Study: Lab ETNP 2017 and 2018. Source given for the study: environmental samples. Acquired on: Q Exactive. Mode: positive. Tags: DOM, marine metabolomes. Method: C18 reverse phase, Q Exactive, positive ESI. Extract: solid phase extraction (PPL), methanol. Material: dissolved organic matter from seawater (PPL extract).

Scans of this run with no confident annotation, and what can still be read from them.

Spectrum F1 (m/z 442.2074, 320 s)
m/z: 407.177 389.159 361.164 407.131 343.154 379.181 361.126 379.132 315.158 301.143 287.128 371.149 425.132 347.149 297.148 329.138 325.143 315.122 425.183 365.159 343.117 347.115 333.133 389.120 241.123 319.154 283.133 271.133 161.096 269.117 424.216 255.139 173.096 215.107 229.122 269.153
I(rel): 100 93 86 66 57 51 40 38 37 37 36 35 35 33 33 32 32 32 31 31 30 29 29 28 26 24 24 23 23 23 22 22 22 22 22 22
annotation: - [C21H25O7+ (2 H2O + NH3 lost)] [C20H25O6+ (CH7NO3 lost)] - [C20H23O5+ (CH9NO4 lost)] - - - [C19H23O4+ (C2H9NO5 lost)] [C18H21O4+ (C3H11NO5 lost)] - [C21H23O6+ (H9NO3 lost)] - [C19H23O6+ (C2H9NO3 lost)] [C19H21O3+ (C2H11NO6 lost)] [C19H21O5+ (C2H11NO4 lost)] [C20H21O4+ (CH11NO5 lost)] [C18H19O5+ (C3H13NO4 lost)] - [C19H25O7+ (C2H7NO2 lost)] - - [C18H21O6+ (C3H11NO3 lost)] - [C16H17O2+] [C18H23O5+ (C3H9NO4 lost)] [C18H19O3+ (C3H13NO6 lost)] - [C11H13O+] - - - [C12H13O+] [C14H15O2+] [C15H17O2+] -
Annotation: Likely formula C21H28O9 ([M+NH4]+, ion C21H32NO9+).

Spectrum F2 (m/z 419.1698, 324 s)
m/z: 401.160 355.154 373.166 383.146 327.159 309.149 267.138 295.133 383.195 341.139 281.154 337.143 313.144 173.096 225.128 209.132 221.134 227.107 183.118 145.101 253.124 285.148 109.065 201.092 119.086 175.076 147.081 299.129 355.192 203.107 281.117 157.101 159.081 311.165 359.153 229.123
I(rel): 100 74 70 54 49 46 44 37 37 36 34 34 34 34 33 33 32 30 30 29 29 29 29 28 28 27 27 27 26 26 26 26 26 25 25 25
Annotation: Neutral losses: H2O to 401.160, CH2O2 + H2O to 355.154. By mass alone: 157.101 C12H13+, 145.101 C11H13+, 119.086 C9H11+, 109.065 C7H9O+.

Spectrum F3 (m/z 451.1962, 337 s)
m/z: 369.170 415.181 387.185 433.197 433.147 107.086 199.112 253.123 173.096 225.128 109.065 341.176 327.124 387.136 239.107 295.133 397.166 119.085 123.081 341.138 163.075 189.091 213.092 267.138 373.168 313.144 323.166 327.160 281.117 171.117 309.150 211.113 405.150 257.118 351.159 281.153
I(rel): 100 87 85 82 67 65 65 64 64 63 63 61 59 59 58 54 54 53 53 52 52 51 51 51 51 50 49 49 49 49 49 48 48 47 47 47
annotation: [C22H25O5+ (CH6O4 lost)] - - - - [C8H11+] [C14H15O+] [C17H17O2+ (C6H14O7 lost)] [C12H13O+] [C16H17O+] [C7H9O+] [C21H25O4+ (C2H6O5 lost)] - - [C16H15O2+] - [C23H25O6+ (3 H2O lost)] [C9H11+] [C8H11O+] [C20H21O5+ (C3H10O4 lost)] [C10H11O2+] [C12H13O2+] [C14H13O2+] [C18H19O2+ (C5H12O7 lost)] - [C19H21O4+ (C4H10O5 lost)] - [C20H23O4+ (C3H8O5 lost)] - [C13H15+] [C20H21O3+ (C3H10O6 lost)] - - [C16H17O3+ (C7H14O6 lost)] [C22H23O4+ (CH8O5 lost)] [C19H21O2+ (C4H10O7 lost)]
Annotation: Best ion formula, uncertain: C23H31O9+. This scan alone may not settle the call.

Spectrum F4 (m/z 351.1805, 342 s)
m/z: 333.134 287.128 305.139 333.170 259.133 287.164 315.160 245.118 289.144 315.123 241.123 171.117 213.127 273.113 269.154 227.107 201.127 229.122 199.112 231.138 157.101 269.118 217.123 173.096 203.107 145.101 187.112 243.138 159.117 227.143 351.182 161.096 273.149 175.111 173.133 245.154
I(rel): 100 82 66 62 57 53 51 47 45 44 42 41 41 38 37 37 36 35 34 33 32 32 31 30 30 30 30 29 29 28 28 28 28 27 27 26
annotation: - [C17H19O4+ (C2H8O2 lost)] [C17H21O5+ (C2H6O lost)] [C19H25O5+ (H2O lost)] [C16H19O3+ (C3H8O3 lost)] [C18H23O3+ (CH2O2 + H2O lost)] [C19H23O4+ (2 H2O lost)] [C15H17O3+ (C4H10O3 lost)] [C17H21O4+ (C2H6O2 lost)] - [C16H17O2+ (C3H10O4 lost)] [C13H15+ (C6H12O6 lost)] [C15H17O+ (C4H10O5 lost)] [C16H17O4+ (C3H10O2 lost)] [C18H21O2+ (CH6O4 lost)] - [C14H17O+ (C5H10O5 lost)] [C15H17O2+ (C4H10O4 lost)] [C14H15O+ (C5H12O5 lost)] [C15H19O2+ (C4H8O4 lost)] [C12H13+ (C7H14O6 lost)] [C17H17O3+ (C2H10O3 lost)] [C14H17O2+ (C5H10O4 lost)] [C12H13O+ (C7H14O5 lost)] [C13H15O2+ (C6H12O4 lost)] [C11H13+] [C13H15O+ (C6H12O5 lost)] [C16H19O2+ (C3H8O4 lost)] [C12H15+ (C7H12O6 lost)] [C16H19O+ (C3H8O5 lost)] [C19H27O6+ (precursor)] [C11H13O+ (C8H14O5 lost)] [C17H21O3+ (C2H6O3 lost)] [C12H15O+ (C7H12O5 lost)] [C13H17+ (C6H10O6 lost)] [C16H21O2+ (C3H6O4 lost)]
Annotation: Likely formula C19H26O6 ([M+H]+, ion C19H27O6+).

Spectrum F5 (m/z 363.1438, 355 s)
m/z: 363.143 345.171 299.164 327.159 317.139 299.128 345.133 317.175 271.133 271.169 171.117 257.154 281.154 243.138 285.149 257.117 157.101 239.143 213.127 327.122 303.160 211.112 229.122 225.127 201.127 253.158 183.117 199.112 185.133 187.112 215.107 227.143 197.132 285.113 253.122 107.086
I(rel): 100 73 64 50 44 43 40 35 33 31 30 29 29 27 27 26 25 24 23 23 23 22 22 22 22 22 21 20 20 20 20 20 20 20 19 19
annotation: [C19H23O7+ (precursor)] - - - [C18H21O5+ (CH2O2 lost)] [C18H19O4+ (CH2O2 + H2O lost)] [C19H21O6+ (H2O lost)] - [C17H19O3+ (C2H4O4 lost)] - [C13H15+ (C6H8O7 lost)] [C17H21O2+ (C2H2O5 lost)] - [C16H19O2+ (C3H4O5 lost)] [C18H21O3+ (CH2O4 lost)] [C16H17O3+ (C3H6O4 lost)] [C12H13+] [C17H19O+ (C2H4O6 lost)] [C15H17O+ (C4H6O6 lost)] [C19H19O5+ (2 H2O lost)] - [C15H15O+ (C4H8O6 lost)] [C15H17O2+ (C4H6O5 lost)] [C16H17O+ (C3H6O6 lost)] [C14H17O+ (C5H6O6 lost)] - [C14H15+ (C5H8O7 lost)] [C14H15O+ (C5H8O6 lost)] [C14H17+ (C5H6O7 lost)] [C13H15O+ (C6H8O6 lost)] [C14H15O2+ (C5H8O5 lost)] [C16H19O+ (C3H4O6 lost)] [C15H17+ (C4H6O7 lost)] [C17H17O4+ (C2H6O3 lost)] [C17H17O2+ (C2H6O5 lost)] [C8H11+]
Annotation: Likely formula C19H22O7 ([M+H]+, ion C19H23O7+).

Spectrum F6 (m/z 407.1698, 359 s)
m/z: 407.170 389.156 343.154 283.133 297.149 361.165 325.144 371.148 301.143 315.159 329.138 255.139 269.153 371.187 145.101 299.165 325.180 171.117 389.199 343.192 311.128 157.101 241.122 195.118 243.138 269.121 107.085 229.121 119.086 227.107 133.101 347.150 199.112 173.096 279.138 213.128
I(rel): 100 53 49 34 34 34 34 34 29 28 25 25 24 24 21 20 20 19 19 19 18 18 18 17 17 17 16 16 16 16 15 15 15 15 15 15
annotation: [C21H27O8+ (precursor)] - [C20H23O5+ (CH2O2 + H2O lost)] [C18H19O3+ (C3H8O5 lost)] [C19H21O3+ (C2H6O5 lost)] [C20H25O6+ (CH2O2 lost)] [C20H21O4+ (CH6O4 lost)] [C21H23O6+ (2 H2O lost)] [C18H21O4+ (C3H6O4 lost)] [C19H23O4+ (C2H4O4 lost)] [C19H21O5+ (C2H6O3 lost)] [C17H19O2+ (C4H8O6 lost)] - - [C11H13+] [C19H23O3+ (C2H4O5 lost)] - [C13H15+] - - [C19H19O4+ (C2H8O4 lost)] [C12H13+] [C16H17O2+ (C5H10O6 lost)] [C15H15+] [C16H19O2+ (C5H8O6 lost)] - [C8H11+] - [C9H11+] [C15H15O2+ (C6H12O6 lost)] [C10H13+] [C19H23O6+ (C2H4O2 lost)] [C14H15O+] [C12H13O+] [C19H19O2+ (C2H8O6 lost)] [C15H17O+ (C6H10O7 lost)]
Annotation: Likely formula C21H26O8 ([M+H]+, ion C21H27O8+).

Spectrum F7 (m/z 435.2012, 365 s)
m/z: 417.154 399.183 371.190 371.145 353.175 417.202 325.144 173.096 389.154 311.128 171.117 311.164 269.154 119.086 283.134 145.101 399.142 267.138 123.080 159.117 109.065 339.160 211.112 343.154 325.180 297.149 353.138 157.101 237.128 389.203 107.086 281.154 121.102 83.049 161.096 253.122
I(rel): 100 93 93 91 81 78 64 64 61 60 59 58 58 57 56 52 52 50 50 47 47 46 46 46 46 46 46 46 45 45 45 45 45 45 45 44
annotation: - - - - [C22H25O4+ (CH6O4 lost)] - [C20H21O4+ (C3H10O4 lost)] [C12H13O+] - - [C13H15+] [C20H23O3+ (C3H8O5 lost)] [C18H21O2+ (C5H10O6 lost)] [C9H11+] [C18H19O3+ (C5H12O5 lost)] [C11H13+] - [C18H19O2+ (C5H12O6 lost)] [C8H11O+] [C12H15+] [C7H9O+] [C21H23O4+ (C2H8O4 lost)] [C15H15O+] [C20H23O5+ (C3H8O3 lost)] [C21H25O3+ (C2H6O5 lost)] [C19H21O3+ (C4H10O5 lost)] [C21H21O5+ (C2H10O3 lost)] [C12H13+] [C17H17O+ (C6H14O7 lost)] - [C8H11+] [C19H21O2+ (C4H10O6 lost)] [C9H13+] [C5H7O+] [C11H13O+] [C17H17O2+ (C6H14O6 lost)]
Annotation: Likely formula C23H30O8 ([M+H]+, ion C23H31O8+). This scan alone may not settle the call.

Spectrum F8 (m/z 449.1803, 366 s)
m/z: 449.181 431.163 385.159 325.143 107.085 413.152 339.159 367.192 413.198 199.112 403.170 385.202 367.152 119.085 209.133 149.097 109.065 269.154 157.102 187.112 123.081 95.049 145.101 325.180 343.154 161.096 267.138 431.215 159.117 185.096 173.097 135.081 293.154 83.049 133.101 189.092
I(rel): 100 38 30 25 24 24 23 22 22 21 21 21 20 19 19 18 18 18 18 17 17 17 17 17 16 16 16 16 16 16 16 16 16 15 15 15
annotation: [C23H29O9+ (precursor)] - - [C20H21O4+ (C3H8O5 lost)] [C8H11+] - [C21H23O4+ (C2H6O5 lost)] - - [C14H15O+] - - - [C9H11+] [C16H17+] [C10H13O+] [C7H9O+] [C18H21O2+ (C5H8O7 lost)] [C12H13+] [C13H15O+] [C8H11O+] [C6H7O+] [C11H13+] [C21H25O3+ (C2H4O6 lost)] [C20H23O5+ (C3H6O4 lost)] [C11H13O+] [C18H19O2+ (C5H10O7 lost)] - [C12H15+] [C13H13O+] [C12H13O+] [C9H11O+] [C20H21O2+ (C3H8O7 lost)] [C5H7O+] [C10H13+] [C12H13O2+]
Annotation: Best ion formula, uncertain: C23H29O9+.

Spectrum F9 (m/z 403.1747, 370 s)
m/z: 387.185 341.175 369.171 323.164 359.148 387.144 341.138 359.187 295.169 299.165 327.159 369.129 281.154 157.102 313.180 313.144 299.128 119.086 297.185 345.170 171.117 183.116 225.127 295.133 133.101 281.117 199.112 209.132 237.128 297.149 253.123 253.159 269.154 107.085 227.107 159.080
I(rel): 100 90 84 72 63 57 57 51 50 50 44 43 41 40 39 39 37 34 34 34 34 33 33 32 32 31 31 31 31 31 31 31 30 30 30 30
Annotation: Likely metal adduct ion.

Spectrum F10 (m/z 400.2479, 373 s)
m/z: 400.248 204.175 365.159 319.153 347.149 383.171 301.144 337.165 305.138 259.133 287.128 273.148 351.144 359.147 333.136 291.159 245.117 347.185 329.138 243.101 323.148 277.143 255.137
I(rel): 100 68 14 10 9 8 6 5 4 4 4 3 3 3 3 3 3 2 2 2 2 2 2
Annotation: Tentative formulas, best first: C24H34NO4+ (score 0.17, explains 44%).

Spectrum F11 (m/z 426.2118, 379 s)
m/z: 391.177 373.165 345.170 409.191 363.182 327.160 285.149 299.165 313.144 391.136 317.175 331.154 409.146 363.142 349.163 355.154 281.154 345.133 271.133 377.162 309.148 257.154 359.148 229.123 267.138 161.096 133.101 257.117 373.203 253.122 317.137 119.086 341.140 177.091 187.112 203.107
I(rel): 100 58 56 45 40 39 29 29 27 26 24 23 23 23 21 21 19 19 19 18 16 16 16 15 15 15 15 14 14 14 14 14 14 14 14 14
annotation: - [C21H25O6+ (2 H2O + NH3 lost)] [C20H25O5+ (CH7NO3 lost)] - - [C20H23O4+ (CH9NO4 lost)] [C18H21O3+ (C3H11NO5 lost)] [C19H23O3+ (C2H9NO5 lost)] [C19H21O4+ (C2H11NO4 lost)] - [C19H25O4+ (C2H7NO4 lost)] [C19H23O5+ (C2H9NO3 lost)] - - - [C21H23O5+ (H9NO3 lost)] [C19H21O2+ (C2H11NO6 lost)] [C19H21O6+ (C2H11NO2 lost)] - - [C20H21O3+ (CH11NO5 lost)] [C17H21O2+ (C4H11NO6 lost)] [C20H23O6+ (CH9NO2 lost)] [C15H17O2+ (C6H15NO6 lost)] [C18H19O2+ (C3H13NO6 lost)] [C11H13O+] [C10H13+] - - - - [C9H11+] [C20H21O5+ (CH11NO3 lost)] [C11H13O2+] [C13H15O+] [C13H15O2+]
Annotation: Likely formula C21H28O8 ([M+NH4]+, ion C21H32NO8+).

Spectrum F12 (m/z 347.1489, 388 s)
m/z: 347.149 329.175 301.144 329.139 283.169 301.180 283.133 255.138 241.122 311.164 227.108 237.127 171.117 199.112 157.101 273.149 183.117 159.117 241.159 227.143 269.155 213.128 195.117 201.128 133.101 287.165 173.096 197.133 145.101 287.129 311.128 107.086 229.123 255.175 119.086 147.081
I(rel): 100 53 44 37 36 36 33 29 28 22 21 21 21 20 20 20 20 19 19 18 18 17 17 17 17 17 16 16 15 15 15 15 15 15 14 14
annotation: [C19H23O6+ (precursor)] - [C18H21O4+ (CH2O2 lost)] [C19H21O5+ (H2O lost)] - - [C18H19O3+ (CH2O2 + H2O lost)] [C17H19O2+ (C2H4O4 lost)] [C16H17O2+ (C3H6O4 lost)] - [C15H15O2+ (C4H8O4 lost)] [C17H17O+ (C2H6O5 lost)] [C13H15+ (C6H8O6 lost)] [C14H15O+ (C5H8O5 lost)] [C12H13+ (C7H10O6 lost)] [C17H21O3+ (C2H2O3 lost)] [C14H15+ (C5H8O6 lost)] [C12H15+ (C7H8O6 lost)] [C17H21O+ (C2H2O5 lost)] [C16H19O+ (C3H4O5 lost)] - [C15H17O+ (C4H6O5 lost)] [C15H15+ (C4H8O6 lost)] [C14H17O+ (C5H6O5 lost)] [C10H13+] - [C12H13O+ (C7H10O5 lost)] [C15H17+ (C4H6O6 lost)] [C11H13+] [C17H19O4+ (C2H4O2 lost)] [C19H19O4+ (2 H2O lost)] [C8H11+] [C15H17O2+ (C4H6O4 lost)] - [C9H11+] [C10H11O+]
Annotation: Likely formula C19H22O6 ([M+H]+, ion C19H23O6+).
Possible structures for C19H22O6 [M+H]+ (probability): Gibberellic acid, C=C1CC23CC1(O)CCC2C12C=CC(O)C(C)(C(=O)O1)C2C3C(=O)O, p=0.17; Ponalactone A, CC(C)C1OC(=O)C=C2C1=CC1OC(=O)C3(C)C(O)C4OC4C2(C)C13, p=0.06; something else, p=0.77

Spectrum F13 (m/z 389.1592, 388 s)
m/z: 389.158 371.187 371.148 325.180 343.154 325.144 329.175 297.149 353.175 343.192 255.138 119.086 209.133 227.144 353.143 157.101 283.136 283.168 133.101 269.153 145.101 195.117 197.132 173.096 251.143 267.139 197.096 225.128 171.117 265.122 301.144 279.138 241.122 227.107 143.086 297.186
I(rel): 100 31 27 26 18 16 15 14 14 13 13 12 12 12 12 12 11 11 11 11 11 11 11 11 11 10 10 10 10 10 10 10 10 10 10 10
annotation: [C21H25O7+ (precursor)] - [C21H23O6+ (H2O lost)] - [C20H23O5+ (CH2O2 lost)] [C20H21O4+ (CH2O2 + H2O lost)] - [C19H21O3+ (C2H4O4 lost)] - - [C17H19O2+ (C4H6O5 lost)] [C9H11+] [C16H17+ (C5H8O7 lost)] [C16H19O+ (C5H6O6 lost)] - [C12H13+] - - [C10H13+] [C18H21O2+ (C3H4O5 lost)] [C11H13+] [C15H15+ (C6H10O7 lost)] [C15H17+ (C6H8O7 lost)] [C12H13O+] [C18H19O+ (C3H6O6 lost)] [C18H19O2+ (C3H6O5 lost)] [C14H13O+ (C7H12O6 lost)] [C16H17O+ (C5H8O6 lost)] [C13H15+] [C18H17O2+ (C3H8O5 lost)] [C18H21O4+ (C3H4O3 lost)] [C19H19O2+ (C2H6O5 lost)] [C16H17O2+ (C5H8O5 lost)] [C15H15O2+ (C6H10O5 lost)] [C11H11+] -
Annotation: Composition C21H25O7+; not identified further. May be an in-source fragment.

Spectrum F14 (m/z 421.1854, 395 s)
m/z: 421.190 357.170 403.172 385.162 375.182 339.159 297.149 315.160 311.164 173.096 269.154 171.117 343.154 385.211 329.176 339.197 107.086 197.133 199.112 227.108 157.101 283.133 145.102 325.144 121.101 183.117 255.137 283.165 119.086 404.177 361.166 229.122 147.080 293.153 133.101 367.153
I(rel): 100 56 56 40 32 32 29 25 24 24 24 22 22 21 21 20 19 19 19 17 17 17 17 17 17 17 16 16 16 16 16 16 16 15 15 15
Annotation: Neutral losses: 3 H2O to 367.153, C2H4O2 to 361.166, CH2O2 + H2O to 357.170. By mass alone: 171.117 C13H15+, 157.101 C12H13+, 145.102 C11H13+, 133.101 C10H13+, 121.101 C9H13+, 119.086 C9H11+, 107.086 C8H11+.

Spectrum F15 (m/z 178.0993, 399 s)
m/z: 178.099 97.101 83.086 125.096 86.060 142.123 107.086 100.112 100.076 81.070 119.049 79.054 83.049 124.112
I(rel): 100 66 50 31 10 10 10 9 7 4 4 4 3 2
annotation: [C8H17ClNO+ (precursor)] [C7H13+ (CH4ClNO lost)] [C6H11+ (C2H6ClNO lost)] - [C4H8NO+ (C4H9Cl lost)] [C8H16NO+ (HCl lost)] - [C6H14N+ (C2H3ClO lost)] [C5H10NO+ (C3H7Cl lost)] [C6H9+ (C2H8ClNO lost)] - [C6H7+ (C2H10ClNO lost)] [C5H7O+ (C3H10ClN lost)] -
Annotation: Tentatively 8-chlorooctanamide, NC(=O)CCCCCCCCl (C8H16ClNO, [M+H]+). Likely class: Fatty Acyls.
Possible structures for C8H16ClNO [M+H]+ (probability): 8-chlorooctanamide, NC(=O)CCCCCCCCl, p=0.64; something else, p=0.36

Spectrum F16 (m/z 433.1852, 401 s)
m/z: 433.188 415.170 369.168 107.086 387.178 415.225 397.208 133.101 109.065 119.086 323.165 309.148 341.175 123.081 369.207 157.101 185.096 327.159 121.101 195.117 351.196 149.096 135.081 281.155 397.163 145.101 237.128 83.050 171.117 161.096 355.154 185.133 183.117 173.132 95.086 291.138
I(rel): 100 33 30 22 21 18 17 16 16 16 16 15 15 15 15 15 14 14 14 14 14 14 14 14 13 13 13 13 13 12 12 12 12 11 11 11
annotation: [C23H29O8+ (precursor)] - - [C8H11+] - - - [C10H13+] [C7H9O+] [C9H11+] [C21H23O3+ (C2H6O5 lost)] [C20H21O3+ (C3H8O5 lost)] [C21H25O4+ (C2H4O4 lost)] [C8H11O+] - [C12H13+] [C13H13O+] [C20H23O4+ (C3H6O4 lost)] [C9H13+] [C15H15+] - [C10H13O+] [C9H11O+] [C19H21O2+ (C4H8O6 lost)] - [C11H13+] [C17H17O+ (C6H12O7 lost)] [C5H7O+] [C13H15+] [C11H13O+] [C21H23O5+ (C2H6O3 lost)] [C14H17+] [C14H15+] [C13H17+] [C7H11+] [C20H19O2+ (C3H10O6 lost)]
Annotation: Likely formula C23H28O8 ([M+H]+, ion C23H29O8+).
